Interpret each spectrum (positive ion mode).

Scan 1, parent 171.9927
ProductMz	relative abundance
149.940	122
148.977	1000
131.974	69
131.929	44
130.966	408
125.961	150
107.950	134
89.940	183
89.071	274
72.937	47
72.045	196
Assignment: Likely inorganic or metal-containing ion. RT 748 s.

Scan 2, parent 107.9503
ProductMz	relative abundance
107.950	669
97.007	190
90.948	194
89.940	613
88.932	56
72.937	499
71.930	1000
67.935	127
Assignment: Likely inorganic or metal-containing ion. RT 749 s.

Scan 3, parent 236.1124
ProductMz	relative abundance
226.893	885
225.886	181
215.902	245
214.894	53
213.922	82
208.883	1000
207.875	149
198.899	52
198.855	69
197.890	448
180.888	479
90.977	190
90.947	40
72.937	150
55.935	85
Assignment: Likely inorganic or metal-containing ion. RT 750 s.

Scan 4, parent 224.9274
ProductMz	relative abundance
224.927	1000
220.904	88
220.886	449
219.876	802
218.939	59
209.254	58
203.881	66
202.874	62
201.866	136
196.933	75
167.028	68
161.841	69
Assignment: Likely inorganic or metal-containing ion. RT 750 s.

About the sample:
Sample origin: Mus musculus
Acquired on: Q Exactive
Study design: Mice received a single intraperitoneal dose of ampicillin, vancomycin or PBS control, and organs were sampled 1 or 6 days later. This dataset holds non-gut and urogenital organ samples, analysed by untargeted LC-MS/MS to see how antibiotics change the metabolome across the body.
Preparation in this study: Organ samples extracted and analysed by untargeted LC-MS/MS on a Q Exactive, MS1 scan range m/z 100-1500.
Sample metadata: sex: female; material: lung
Title: ABX 3D Mouse Plates 22-28
Accession: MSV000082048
